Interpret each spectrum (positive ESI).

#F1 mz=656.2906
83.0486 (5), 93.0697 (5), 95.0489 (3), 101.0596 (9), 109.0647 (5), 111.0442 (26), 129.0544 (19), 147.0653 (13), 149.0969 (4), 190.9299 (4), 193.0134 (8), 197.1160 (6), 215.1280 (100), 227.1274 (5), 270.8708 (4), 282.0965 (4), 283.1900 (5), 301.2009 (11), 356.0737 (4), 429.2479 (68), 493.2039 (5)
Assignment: Fragments with one fitting formula: 147.0653 C6H11O4+, 129.0544 C6H9O3+, 111.0442 C6H7O2+, 101.0596 C5H9O2+, 83.0486 C5H7O+. Retention time: 4.8 min.

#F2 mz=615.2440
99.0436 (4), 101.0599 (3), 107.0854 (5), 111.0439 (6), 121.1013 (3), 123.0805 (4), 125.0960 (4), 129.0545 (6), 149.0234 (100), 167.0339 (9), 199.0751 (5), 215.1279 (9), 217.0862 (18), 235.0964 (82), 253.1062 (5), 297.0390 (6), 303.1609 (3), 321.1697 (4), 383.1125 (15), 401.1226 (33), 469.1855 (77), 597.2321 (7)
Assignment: Tentative composition C32H39O12+. Retention time: 5.7 min.
Annotated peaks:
- 107.0854 C8H11+
- 111.0439 C6H7O2+
- 129.0545 C6H9O3+
- 149.0234 C8H5O3+
- 167.0339 C8H7O4+
- 199.0751 C13H11O2+
- 215.1279 C11H19O4+
- 217.0862 C13H13O3+
- 235.0964 C13H15O4+
- 253.1062 C13H17O5+
- 297.0390 C16H9O6+
- 383.1125 C21H19O7+
- 401.1226 C21H21O8+
- 469.1855 C26H29O8+
- 597.2321 C32H37O11+

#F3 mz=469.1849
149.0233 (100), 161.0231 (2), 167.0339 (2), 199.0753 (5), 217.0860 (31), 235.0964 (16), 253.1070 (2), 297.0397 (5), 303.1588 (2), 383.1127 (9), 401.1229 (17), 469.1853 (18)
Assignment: Tentative composition C26H29O8+. Retention time: 5.4 min.
Annotated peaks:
- 149.0233 C8H5O3+
- 199.0753 C13H11O2+
- 217.0860 C13H13O3+
- 235.0964 C13H15O4+
- 297.0397 C16H9O6+
- 383.1127 C21H19O7+
- 401.1229 C21H21O8+
- 469.1853 C26H29O8+ precursor

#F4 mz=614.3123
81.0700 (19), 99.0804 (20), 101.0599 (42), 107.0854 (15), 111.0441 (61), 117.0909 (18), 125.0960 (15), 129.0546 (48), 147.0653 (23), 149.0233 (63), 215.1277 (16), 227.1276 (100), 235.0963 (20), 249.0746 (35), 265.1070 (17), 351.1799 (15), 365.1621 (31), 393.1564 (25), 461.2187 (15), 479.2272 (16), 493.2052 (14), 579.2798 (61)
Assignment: Fragments with one fitting formula: 147.0653 C6H11O4+, 129.0546 C6H9O3+, 125.0960 C8H13O+, 117.0909 C6H13O2+, 111.0441 C6H7O2+, 107.0854 C8H11+, 101.0599 C5H9O2+, 99.0804 C6H11O+, 81.0700 C6H9+. Retention time: 5.1 min.

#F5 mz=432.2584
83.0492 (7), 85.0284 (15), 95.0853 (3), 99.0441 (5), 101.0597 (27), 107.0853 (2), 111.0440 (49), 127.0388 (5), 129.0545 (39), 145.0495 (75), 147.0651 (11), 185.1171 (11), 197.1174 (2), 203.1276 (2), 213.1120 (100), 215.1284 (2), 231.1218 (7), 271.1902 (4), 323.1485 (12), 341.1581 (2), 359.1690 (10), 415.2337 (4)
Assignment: C21H38NO8+; most likely C21H34O8 as [M+NH4]+. No structure assigned. Retention time: 5.6 min.
Annotated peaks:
- 83.0492 C5H7O+
- 85.0284 C4H5O2+
- 99.0441 C5H7O2+
- 101.0597 C5H9O2+
- 111.0440 C6H7O2+
- 127.0388 C6H7O3+
- 129.0545 C6H9O3+
- 145.0495 C6H9O4+
- 147.0651 C6H11O4+
- 185.1171 C10H17O3+
- 213.1120 C11H17O4+
- 231.1218 C11H19O5+
- 359.1690 C17H27O8+
- 415.2337 C21H35O8+

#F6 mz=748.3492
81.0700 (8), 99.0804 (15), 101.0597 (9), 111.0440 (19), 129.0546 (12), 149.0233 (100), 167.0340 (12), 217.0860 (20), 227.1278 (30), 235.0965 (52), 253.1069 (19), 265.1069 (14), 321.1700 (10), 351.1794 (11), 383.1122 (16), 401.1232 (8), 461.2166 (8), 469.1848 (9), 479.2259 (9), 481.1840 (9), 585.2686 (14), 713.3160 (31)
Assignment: Fragments with one fitting formula: 129.0546 C6H9O3+, 111.0440 C6H7O2+, 101.0597 C5H9O2+, 99.0804 C6H11O+, 81.0700 C6H9+. Retention time: 5.7 min.

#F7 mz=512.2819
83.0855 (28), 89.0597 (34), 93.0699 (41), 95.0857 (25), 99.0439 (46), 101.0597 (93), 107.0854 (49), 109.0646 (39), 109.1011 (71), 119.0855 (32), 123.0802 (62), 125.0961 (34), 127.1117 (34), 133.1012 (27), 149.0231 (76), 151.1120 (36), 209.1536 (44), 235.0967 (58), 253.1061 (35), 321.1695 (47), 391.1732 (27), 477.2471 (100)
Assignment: Fragments with one fitting formula: 151.1120 C10H15O+, 133.1012 C10H13+, 127.1117 C8H15O+, 125.0961 C8H13O+, 123.0802 C8H11O+, 119.0855 C9H11+, 109.1011 C8H13+, 109.0646 C7H9O+, 107.0854 C8H11+, 101.0597 C5H9O2+, 99.0439 C5H7O2+, 95.0857 C7H11+, 93.0699 C7H9+, 89.0597 C4H9O2+, 83.0855 C6H11+. Possible markers: 89.0597 (polyethylene glycol unit). Retention time: 5.5 min.

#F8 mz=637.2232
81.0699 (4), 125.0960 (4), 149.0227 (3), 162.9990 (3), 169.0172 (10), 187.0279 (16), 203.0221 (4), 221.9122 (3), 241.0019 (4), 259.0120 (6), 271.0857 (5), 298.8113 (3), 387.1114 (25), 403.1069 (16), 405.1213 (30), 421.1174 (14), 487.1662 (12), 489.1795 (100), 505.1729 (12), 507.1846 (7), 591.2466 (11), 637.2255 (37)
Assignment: Tentative composition C32H38NaO12+. Another ion of the same compound would help confirm this. Retention time: 5.7 min.

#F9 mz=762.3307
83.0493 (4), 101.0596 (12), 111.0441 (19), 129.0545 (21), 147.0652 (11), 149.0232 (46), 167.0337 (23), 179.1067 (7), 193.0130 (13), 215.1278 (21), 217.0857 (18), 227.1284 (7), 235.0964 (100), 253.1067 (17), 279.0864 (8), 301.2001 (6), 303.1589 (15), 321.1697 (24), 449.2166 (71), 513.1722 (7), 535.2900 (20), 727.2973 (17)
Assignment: Fragments with one fitting formula: 147.0652 C6H11O4+, 129.0545 C6H9O3+, 111.0441 C6H7O2+, 101.0596 C5H9O2+. Retention time: 5.6 min.

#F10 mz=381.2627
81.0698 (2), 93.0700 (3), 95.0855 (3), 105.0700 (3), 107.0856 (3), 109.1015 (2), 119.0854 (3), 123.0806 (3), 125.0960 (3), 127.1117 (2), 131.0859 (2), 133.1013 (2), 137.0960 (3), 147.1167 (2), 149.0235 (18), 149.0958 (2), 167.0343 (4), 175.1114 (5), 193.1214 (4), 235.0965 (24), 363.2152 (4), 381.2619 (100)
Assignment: Tentative composition C22H37O5+. A better scan would help confirm this. Retention time: 5.1 min.
Annotated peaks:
- 81.0698 C6H9+
- 93.0700 C7H9+
- 95.0855 C7H11+
- 105.0700 C8H9+
- 107.0856 C8H11+
- 109.1015 C8H13+
- 119.0854 C9H11+
- 123.0806 C8H11O+
- 125.0960 C8H13O+
- 127.1117 C8H15O+
- 131.0859 C10H11+
- 133.1013 C10H13+
- 137.0960 C9H13O+
- 147.1167 C11H15+
- 149.0235 C8H5O3+
- 149.0958 C10H13O+
- 167.0343 C8H7O4+
- 175.1114 C12H15O+
- 193.1214 C12H17O2+
- 381.2619 C22H37O5+ precursor

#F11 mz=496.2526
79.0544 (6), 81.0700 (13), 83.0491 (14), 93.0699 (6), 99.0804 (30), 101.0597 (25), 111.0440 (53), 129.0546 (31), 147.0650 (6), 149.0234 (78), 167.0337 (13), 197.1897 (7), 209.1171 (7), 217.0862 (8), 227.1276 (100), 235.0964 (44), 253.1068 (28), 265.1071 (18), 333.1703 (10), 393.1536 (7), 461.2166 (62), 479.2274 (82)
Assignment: C25H38NO9+; most likely C25H34O9 as [M+NH4]+. No structure assigned. Retention time: 5.4 min.
Annotated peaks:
- 79.0544 C6H7+
- 81.0700 C6H9+
- 83.0491 C5H7O+
- 93.0699 C7H9+
- 99.0804 C6H11O+
- 101.0597 C5H9O2+
- 111.0440 C6H7O2+
- 129.0546 C6H9O3+
- 147.0650 C6H11O4+
- 149.0234 C8H5O3+
- 167.0337 C8H7O4+
- 197.1897 C13H25O+
- 209.1171 C12H17O3+
- 217.0862 C13H13O3+
- 227.1276 C12H19O4+
- 235.0964 C13H15O4+
- 253.1068 C13H17O5+
- 265.1071 C14H17O5+
- 333.1703 C19H25O5+
- 393.1536 C20H25O8+
- 461.2166 C25H33O8+
- 479.2274 C25H35O9+

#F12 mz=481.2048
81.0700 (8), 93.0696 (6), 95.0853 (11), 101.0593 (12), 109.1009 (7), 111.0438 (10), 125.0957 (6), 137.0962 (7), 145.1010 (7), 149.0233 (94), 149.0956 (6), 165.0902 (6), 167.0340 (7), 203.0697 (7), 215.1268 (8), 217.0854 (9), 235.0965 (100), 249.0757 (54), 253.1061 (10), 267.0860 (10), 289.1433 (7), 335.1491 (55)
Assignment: Tentative composition C24H33O10+. Another ion of the same compound would help confirm this. Retention time: 5.0 min.
Annotated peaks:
- 81.0700 C6H9+
- 93.0696 C7H9+
- 95.0853 C7H11+
- 101.0593 C5H9O2+
- 109.1009 C8H13+
- 111.0438 C6H7O2+
- 125.0957 C8H13O+
- 137.0962 C9H13O+
- 145.1010 C11H13+
- 149.0233 C8H5O3+
- 149.0956 C10H13O+
- 165.0902 C10H13O2+
- 167.0340 C8H7O4+
- 203.0697 C12H11O3+
- 215.1268 C11H19O4+
- 217.0854 C13H13O3+
- 235.0965 C13H15O4+
- 249.0757 C13H13O5+
- 253.1061 C13H17O5+
- 267.0860 C13H15O6+
- 289.1433 C17H21O4+
- 335.1491 C18H23O6+

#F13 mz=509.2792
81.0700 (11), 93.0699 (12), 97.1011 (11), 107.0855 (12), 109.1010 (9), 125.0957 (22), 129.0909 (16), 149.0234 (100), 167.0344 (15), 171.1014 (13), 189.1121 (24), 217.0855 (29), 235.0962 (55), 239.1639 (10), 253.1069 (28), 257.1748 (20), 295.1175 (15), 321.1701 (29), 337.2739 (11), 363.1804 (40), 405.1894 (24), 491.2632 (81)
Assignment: Fragments with one fitting formula: 171.1014 C9H15O3+, 129.0909 C7H13O2+, 125.0957 C8H13O+, 109.1010 C8H13+, 107.0855 C8H11+, 97.1011 C7H13+, 93.0699 C7H9+, 81.0700 C6H9+. Retention time: 5.7 min.

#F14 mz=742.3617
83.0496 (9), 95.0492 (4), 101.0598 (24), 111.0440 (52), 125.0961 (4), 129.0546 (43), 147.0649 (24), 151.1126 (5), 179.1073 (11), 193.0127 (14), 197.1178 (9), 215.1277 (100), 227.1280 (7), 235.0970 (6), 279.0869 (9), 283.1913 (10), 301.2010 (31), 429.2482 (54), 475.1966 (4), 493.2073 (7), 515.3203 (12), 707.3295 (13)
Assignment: Fragments with one fitting formula: 129.0546 C6H9O3+, 111.0440 C6H7O2+, 101.0598 C5H9O2+, 83.0496 C5H7O+. Retention time: 5.5 min.

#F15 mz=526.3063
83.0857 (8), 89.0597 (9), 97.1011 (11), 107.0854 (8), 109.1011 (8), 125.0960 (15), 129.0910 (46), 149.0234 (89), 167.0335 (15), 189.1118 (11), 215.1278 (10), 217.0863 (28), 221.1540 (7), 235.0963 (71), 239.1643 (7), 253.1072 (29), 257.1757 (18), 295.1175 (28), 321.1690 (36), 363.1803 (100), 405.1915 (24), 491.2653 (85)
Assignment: Fragments with one fitting formula: 129.0910 C7H13O2+, 125.0960 C8H13O+, 109.1011 C8H13+, 107.0854 C8H11+, 97.1011 C7H13+, 89.0597 C4H9O2+, 83.0857 C6H11+. Retention time: 5.7 min.

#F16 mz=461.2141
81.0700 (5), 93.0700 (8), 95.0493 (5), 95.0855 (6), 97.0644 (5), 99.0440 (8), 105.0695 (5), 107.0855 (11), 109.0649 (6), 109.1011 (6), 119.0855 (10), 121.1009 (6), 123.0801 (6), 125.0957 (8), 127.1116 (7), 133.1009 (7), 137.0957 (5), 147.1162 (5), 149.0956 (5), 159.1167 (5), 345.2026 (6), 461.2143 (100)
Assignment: Tentative composition C23H34NaO8+. Retention time: 5.7 min.
Annotated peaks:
- 81.0700 C6H9+
- 93.0700 C7H9+
- 95.0493 C6H7O+
- 95.0855 C7H11+
- 97.0644 C6H9O+
- 99.0440 C5H7O2+
- 105.0695 C8H9+
- 107.0855 C8H11+
- 109.0649 C7H9O+
- 109.1011 C8H13+
- 119.0855 C9H11+
- 121.1009 C9H13+
- 123.0801 C8H11O+
- 125.0957 C8H13O+
- 127.1116 C8H15O+
- 133.1009 C10H13+
- 137.0957 C9H13O+
- 147.1162 C11H15+
- 149.0956 C10H13O+
- 159.1167 C12H15+
- 345.2026 C19H30NaO4+
- 461.2143 C23H34NaO8+ precursor

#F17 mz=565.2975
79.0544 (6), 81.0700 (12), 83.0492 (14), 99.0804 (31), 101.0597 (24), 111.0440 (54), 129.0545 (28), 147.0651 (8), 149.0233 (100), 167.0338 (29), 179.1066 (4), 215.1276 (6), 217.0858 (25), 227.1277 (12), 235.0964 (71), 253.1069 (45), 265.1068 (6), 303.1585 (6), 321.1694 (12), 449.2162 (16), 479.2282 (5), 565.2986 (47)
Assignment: Formula candidates: C28H46NaO10+ (score 0.09, explains 96%). Fragments with one fitting formula: 147.0651 C6H11O4+, 129.0545 C6H9O3+, 111.0440 C6H7O2+, 101.0597 C5H9O2+, 99.0804 C6H11O+, 83.0492 C5H7O+, 81.0700 C6H9+, 79.0544 C6H7+. Retention time: 5.3 min.

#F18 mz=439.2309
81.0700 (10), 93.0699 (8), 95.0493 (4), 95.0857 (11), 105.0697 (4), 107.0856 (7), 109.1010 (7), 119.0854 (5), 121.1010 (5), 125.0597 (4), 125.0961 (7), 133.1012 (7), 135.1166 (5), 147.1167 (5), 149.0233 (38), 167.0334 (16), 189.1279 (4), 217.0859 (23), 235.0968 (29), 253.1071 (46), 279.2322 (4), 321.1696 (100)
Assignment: Formula candidates: C21H36NaO8+ (score 0.11, explains 100%). Fragments with one fitting formula: 147.1167 C11H15+, 133.1012 C10H13+, 125.0961 C8H13O+, 121.1010 C9H13+, 119.0854 C9H11+, 109.1010 C8H13+, 107.0856 C8H11+, 95.0857 C7H11+, 93.0699 C7H9+, 81.0700 C6H9+. Retention time: 5.7 min.

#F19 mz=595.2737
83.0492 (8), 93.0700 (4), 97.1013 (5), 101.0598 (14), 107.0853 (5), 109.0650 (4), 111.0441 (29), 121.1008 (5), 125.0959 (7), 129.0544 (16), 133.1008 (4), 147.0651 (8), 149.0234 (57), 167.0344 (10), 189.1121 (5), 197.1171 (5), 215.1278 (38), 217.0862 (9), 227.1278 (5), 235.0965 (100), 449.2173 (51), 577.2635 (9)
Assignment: Formula candidates: C30H43O12+ (score 0.85, explains 100%). The first would be C30H42O12 as [M+H]+. Assuming C30H43O12+: peaks explained: 577.2635 C30H41O11+, 449.2173 C24H33O8+, 235.0965 C13H15O4+, 227.1278 C12H19O4+, 217.0862 C13H13O3+, 215.1278 C11H19O4+, 197.1171 C11H17O3+, 189.1121 C9H17O4+, 167.0344 C8H7O4+, 149.0234 C8H5O3+, 147.0651 C6H11O4+, 133.1008 C10H13+, 129.0544 C6H9O3+, 125.0959 C8H13O+, 121.1008 C9H13+, 111.0441 C6H7O2+, 109.0650 C7H9O+, 107.0853 C8H11+, 101.0598 C5H9O2+, 97.1013 C7H13+, 93.0700 C7H9+, 83.0492 C5H7O+. Retention time: 5.5 min.

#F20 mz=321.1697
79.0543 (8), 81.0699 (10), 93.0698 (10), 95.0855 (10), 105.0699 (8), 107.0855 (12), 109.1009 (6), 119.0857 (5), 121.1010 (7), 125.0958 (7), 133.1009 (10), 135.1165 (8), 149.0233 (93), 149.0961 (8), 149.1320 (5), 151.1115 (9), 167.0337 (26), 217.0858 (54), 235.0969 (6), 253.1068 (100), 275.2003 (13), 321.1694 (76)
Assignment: Tentative composition C18H25O5+. Retention time: 5.6 min.
Annotated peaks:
- 79.0543 C6H7+
- 81.0699 C6H9+
- 93.0698 C7H9+
- 95.0855 C7H11+
- 105.0699 C8H9+
- 107.0855 C8H11+
- 109.1009 C8H13+
- 119.0857 C9H11+
- 121.1010 C9H13+
- 125.0958 C8H13O+
- 133.1009 C10H13+
- 135.1165 C10H15+
- 149.0233 C8H5O3+
- 149.0961 C10H13O+
- 149.1320 C11H17+
- 151.1115 C10H15O+
- 167.0337 C8H7O4+
- 217.0858 C13H13O3+
- 235.0969 C13H15O4+
- 253.1068 C13H17O5+
- 321.1694 C18H25O5+ precursor

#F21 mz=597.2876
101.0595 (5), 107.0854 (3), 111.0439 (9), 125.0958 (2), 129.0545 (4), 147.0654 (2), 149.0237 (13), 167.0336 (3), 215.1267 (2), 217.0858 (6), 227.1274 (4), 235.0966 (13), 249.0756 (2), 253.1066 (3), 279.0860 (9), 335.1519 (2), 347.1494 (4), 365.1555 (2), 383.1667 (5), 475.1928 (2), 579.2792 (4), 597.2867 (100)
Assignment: C28H46NaO12+; most likely C28H46O12 as [M+Na]+. No structure assigned. Another ion of the same compound would help confirm this. Retention time: 5.2 min.
Annotated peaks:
- 101.0595 C5H9O2+
- 107.0854 C8H11+
- 111.0439 C6H7O2+
- 125.0958 C8H13O+
- 129.0545 C6H9O3+
- 147.0654 C6H11O4+
- 149.0237 C8H5O3+
- 167.0336 C8H7O4+
- 217.0858 C13H13O3+
- 227.1274 C12H19O4+
- 235.0966 C13H15O4+
- 249.0756 C13H13O5+
- 253.1066 C13H17O5+
- 279.0860 C14H15O6+
- 383.1667 C17H28NaO8+
- 579.2792 C28H44NaO11+
- 597.2867 C28H46NaO12+ precursor

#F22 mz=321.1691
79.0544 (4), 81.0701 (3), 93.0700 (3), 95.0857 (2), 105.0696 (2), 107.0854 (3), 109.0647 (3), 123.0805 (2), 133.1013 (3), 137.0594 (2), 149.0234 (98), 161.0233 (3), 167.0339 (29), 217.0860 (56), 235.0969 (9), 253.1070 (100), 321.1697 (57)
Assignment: Tentative composition C18H25O5+. Retention time: 5.1 min.
Annotated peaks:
- 149.0234 C8H5O3+
- 167.0339 C8H7O4+
- 217.0860 C13H13O3+
- 235.0969 C13H15O4+
- 253.1070 C13H17O5+
- 321.1697 C18H25O5+ precursor

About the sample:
Organism listed for the study: Homo sapiens
Acquired on: Q Exactive
Study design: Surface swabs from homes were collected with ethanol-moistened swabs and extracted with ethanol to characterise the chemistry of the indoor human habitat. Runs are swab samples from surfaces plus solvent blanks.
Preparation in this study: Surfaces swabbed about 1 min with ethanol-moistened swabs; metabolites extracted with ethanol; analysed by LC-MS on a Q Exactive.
Setting: house
Extract: ethanol
Material: surface swab
Dataset: Homechem LCMS data
Keywords: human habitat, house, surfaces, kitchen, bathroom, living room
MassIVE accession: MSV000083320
